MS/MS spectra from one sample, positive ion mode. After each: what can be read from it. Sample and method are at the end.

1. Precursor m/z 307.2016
247.1790=8 C15H23N2O+ loss of C2H4O2,
183.1214=3,
182.1159=43 C10H16NO2+,
180.0992=4,
165.0899=2,
164.1045=8 C10H14NO+,
136.1094=6,
126.0892=6 C7H12NO+,
123.0993=12,
122.0945=100 C8H12N+,
121.0876=4,
119.0841=5 C9H11+,
110.0946=4,
109.0879=5,
108.0802=8 C7H10N+,
107.0718=3,
105.0690=5 C8H9+,
83.0842=8 C6H11+
Annotation: Ion formula probably C17H27N2O3+. Observed at 4.7 min.

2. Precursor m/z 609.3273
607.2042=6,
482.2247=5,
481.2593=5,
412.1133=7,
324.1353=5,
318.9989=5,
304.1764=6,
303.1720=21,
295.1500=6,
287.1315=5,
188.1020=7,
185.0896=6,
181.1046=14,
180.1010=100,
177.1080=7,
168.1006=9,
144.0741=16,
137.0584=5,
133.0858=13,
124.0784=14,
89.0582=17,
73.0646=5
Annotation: Ion formula probably C33H45N4O7+. This scan alone may not settle the call. Observed at 4.7 min.

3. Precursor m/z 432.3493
415.3384=22,
414.3331=100 C27H44NO2+ loss of H2O,
385.3227=5,
300.1269=5,
274.2257=5,
267.1660=5,
255.2068=5 C19H27+,
243.1137=5,
242.1172=7,
207.1105=9,
201.0762=5,
180.1000=5 C10H14NO2+,
158.0233=6,
152.1253=5,
151.1216=6,
139.1100=6 C9H15O+,
112.0743=54 C6H10NO+,
84.0794=12 C5H10N+
Annotation: [M+H]+ of C27H45NO3; a weak lead is CC1CNC2C(C)C3C(CC4C5CCC6CC(O)CCC6(C)C5CCC43C)OC2(O)C1 or something close to it. Class: Steroids and steroid derivatives. Observed at 4.8 min.
Ranked candidates for C27H45NO3 [M+H]+: CC1CNC2C(C)C3C(CC4C5CCC6CC(O)CCC6(C)C5CCC43C)OC2(O)C1: 35%; CC1CNC2(CC1O)OC1CC3C4CCC5CC(O)CCC5(C)C4CCC3(C)C1C2C: 6%; Peimine, CC1CCC2N(C1)CC1C3CC4C(CC(O)C5CC(O)CCC54C)C3CCC1C2(C)O: 3%; other: 56%

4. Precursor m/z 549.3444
549.3405=23 C32H45N4O4+ (precursor),
427.2744=3,
426.2756=8 C30H36NO+,
425.2664=19 C30H35NO+•,
424.2572=22 C30H34NO+,
302.1906=3,
301.1873=25,
300.1815=100 C18H24N2O2+•,
299.1754=54 C23H23+,
177.1098=4,
133.0852=8,
124.0788=2,
102.0656=4 C3H8N3O+,
89.0582=14,
80.0533=2,
73.0273=6 C3H5O2+,
58.0414=3
Annotation: C32H45N4O4+; most likely C32H44N4O4 as [M+H]+. No structure assigned. This scan alone may not settle the call. Observed at 4.8 min.

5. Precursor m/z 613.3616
393.2108=3,
375.2021=3,
307.1987=2,
307.1454=4,
306.1870=5 C14H28NO6+,
305.1831=8 C17H25N2O3+,
267.1185=2,
221.1380=3,
210.1146=3,
188.1012=4 C7H14N3O3+,
181.1043=11,
180.1000=100 C10H14NO2+,
168.1041=3,
166.0885=2,
133.0844=13,
130.0866=3,
126.0902=8 C7H12NO+,
124.0793=8,
89.0583=10,
73.0284=5 C3H5O2+
Annotation: Ion formula probably C33H49N4O7+. Observed at 4.8 min.

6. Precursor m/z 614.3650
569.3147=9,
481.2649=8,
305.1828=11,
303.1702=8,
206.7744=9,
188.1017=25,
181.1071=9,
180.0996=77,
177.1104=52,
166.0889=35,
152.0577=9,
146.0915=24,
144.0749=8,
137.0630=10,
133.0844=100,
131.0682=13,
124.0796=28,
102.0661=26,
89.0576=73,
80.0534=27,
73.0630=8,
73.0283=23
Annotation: Ion formula probably C33H49N4O7+. What was isolated is the M+1 isotope of that ion. Observed at 4.8 min.

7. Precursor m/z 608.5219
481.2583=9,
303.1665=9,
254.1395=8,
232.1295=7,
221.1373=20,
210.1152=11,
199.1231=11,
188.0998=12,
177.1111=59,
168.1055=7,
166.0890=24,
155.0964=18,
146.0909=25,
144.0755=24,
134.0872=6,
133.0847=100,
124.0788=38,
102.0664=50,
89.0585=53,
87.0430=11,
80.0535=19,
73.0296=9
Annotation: By mass alone: 146.0909 C5H12N3O2+, 133.0847 C6H13O3+, 89.0585 C4H9O2+, 87.0430 C4H7O2+. Observed at 4.9 min.

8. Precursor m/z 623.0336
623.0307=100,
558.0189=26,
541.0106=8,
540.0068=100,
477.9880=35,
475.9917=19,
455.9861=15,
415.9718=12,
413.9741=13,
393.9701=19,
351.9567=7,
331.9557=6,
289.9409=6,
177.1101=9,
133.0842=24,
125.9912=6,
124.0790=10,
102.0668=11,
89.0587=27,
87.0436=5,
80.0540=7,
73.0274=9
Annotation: By mass alone: 89.0587 C4H9O2+, 87.0436 C4H7O2+, 73.0274 C3H5O2+. Observed at 4.9 min.

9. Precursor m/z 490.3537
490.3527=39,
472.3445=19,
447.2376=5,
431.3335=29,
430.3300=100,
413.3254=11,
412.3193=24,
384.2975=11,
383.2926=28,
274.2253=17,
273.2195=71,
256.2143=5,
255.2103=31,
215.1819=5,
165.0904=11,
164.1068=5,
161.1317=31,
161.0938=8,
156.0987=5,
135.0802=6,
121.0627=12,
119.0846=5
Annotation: Ion formula C29H48NO5+; adduct and structure open. This scan alone may not settle the call. Observed at 4.9 min.

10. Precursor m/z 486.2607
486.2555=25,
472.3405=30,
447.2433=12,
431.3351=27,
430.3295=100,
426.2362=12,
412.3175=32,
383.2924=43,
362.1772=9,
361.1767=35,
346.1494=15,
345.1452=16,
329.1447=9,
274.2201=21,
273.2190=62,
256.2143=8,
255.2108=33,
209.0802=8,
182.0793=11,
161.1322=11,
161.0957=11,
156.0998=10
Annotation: Losses from the precursor: C2H4O2 to 426.2362. Observed at 4.9 min.

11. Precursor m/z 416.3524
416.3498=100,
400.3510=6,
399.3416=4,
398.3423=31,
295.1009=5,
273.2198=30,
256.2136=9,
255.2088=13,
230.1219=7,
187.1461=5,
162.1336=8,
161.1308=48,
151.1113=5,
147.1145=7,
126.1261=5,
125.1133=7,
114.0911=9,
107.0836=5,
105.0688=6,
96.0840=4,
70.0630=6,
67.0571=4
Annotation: Ion formula C27H46NO2+; adduct and structure open. This scan alone may not settle the call. Observed at 5.3 min.

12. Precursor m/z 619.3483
619.3488=14,
558.0124=14,
541.0160=5,
540.0045=54,
477.9861=22,
475.9994=9,
455.9920=9,
415.9752=9,
413.9724=5,
393.9684=10,
331.9514=7,
328.1716=6,
327.1666=28 C19H23N2O3+,
316.1702=23,
315.1674=100,
291.9363=4,
290.9242=2,
283.1810=5,
269.9364=3,
203.0851=9,
202.0827=60,
148.0710=13
Annotation: [M+Na]+ of C33H48N4O6; best candidate, uncertain: Stercobilinogen, CCC1C(=O)NC(Cc2[nH]c(Cc3[nH]c(CC4NC(=O)C(C)C4CC)c(C)c3CCC(=O)O)c(CCC(=O)O)c2C)C1C. Observed at 5.7 min.
Ranked candidates for C33H48N4O6 [M+Na]+: Stercobilinogen, CCC1C(=O)NC(Cc2[nH]c(Cc3[nH]c(CC4NC(=O)C(C)C4CC)c(C)c3CCC(=O)O)c(CCC(=O)O)c2C)C1C: 70%; other: 30%

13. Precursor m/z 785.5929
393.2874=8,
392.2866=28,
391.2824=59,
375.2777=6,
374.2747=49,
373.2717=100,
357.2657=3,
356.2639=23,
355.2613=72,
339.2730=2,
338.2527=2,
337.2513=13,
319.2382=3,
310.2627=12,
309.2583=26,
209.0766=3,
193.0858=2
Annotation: Ion formula C48H81O8+; adduct and structure open. This scan alone may not settle the call. Observed at 5.9 min.

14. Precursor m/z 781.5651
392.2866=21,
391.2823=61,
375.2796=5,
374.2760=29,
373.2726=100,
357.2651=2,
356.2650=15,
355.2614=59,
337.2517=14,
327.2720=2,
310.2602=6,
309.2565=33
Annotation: Ion formula probably C48H77O8+. This scan alone may not settle the call. Observed at 5.9 min.

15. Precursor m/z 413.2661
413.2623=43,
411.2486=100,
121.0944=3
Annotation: Ion formula probably C24H38NaO4+. This scan alone may not settle the call. Observed at 6.0 min.

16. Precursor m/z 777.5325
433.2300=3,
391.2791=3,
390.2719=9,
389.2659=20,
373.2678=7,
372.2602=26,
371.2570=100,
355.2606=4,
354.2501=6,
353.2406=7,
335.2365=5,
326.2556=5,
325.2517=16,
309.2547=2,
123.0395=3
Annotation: Ion formula C48H73O8+; adduct and structure open. Observed at 6.1 min.

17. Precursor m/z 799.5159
437.1878=7 C24H30NaO6+,
413.2619=21 C24H38NaO4+,
412.2514=30,
411.2507=100 C26H35O4+,
411.2005=6,
237.1088=4,
223.0969=4,
137.0943=5 C9H13O+
Annotation: Ion formula probably C48H72NaO8+. This scan alone may not settle the call. Observed at 6.1 min.

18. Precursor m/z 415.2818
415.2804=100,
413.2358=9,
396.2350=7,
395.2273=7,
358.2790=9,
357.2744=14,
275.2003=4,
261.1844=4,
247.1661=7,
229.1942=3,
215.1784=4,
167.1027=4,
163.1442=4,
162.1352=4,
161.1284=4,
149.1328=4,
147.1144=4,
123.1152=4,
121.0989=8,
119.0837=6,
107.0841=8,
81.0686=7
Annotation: By mass alone: 123.1152 C9H15+, 119.0837 C9H11+, 107.0841 C8H11+, 81.0686 C6H9+. Observed at 6.2 min.

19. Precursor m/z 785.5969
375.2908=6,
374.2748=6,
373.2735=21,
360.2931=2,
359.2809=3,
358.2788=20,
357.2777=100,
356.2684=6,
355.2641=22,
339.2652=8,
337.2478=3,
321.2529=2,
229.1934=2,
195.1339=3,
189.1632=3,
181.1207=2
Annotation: Ion formula C48H81O8+; adduct and structure open. This scan alone may not settle the call. Observed at 6.3 min.

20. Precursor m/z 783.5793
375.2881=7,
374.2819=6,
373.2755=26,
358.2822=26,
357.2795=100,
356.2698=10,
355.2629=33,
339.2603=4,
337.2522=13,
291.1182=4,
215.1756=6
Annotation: Ion formula probably C48H79O8+. This scan alone may not settle the call. Observed at 6.3 min.

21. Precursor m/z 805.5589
416.2830=8,
415.2804=45 C26H39O4+,
414.2710=49,
413.2632=100,
409.3328=6,
323.0082=4,
251.1219=4 C12H20NaO4+,
233.0503=4
Annotation: Ion formula probably C48H78NaO8+. This ion alone may not settle the call. Observed at 6.3 min.

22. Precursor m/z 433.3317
415.3167=9 C27H43O3+ loss of H2O,
357.2765=8 C24H37O2+ loss of C3H8O2,
274.2224=10,
273.2200=65,
256.2122=26,
255.2085=100 C19H27+,
199.1457=6 C15H19+,
173.1300=13 C13H17+,
162.1358=4,
161.1311=20 C12H17+,
159.1142=8 C12H15+,
149.0961=3,
147.1154=15 C11H15+,
145.0994=6 C11H13+,
135.1157=5 C10H15+,
133.1005=3,
113.0559=4,
109.1008=4,
107.0842=6 C8H11+,
105.0683=8 C8H9+,
90.9765=4,
81.0694=6 C6H9+
Annotation: [M+H]+ of C27H44O4; a weak lead is Barbourgenin, CC1C2C(CC3C4CCC5CC(O)CCC5(C)C4CCC32C)OC12CCC(CO)CO2 or something close to it. Observed at 7.3 min.

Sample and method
Sample origin: Homo sapiens
Acquired on: maXis
Run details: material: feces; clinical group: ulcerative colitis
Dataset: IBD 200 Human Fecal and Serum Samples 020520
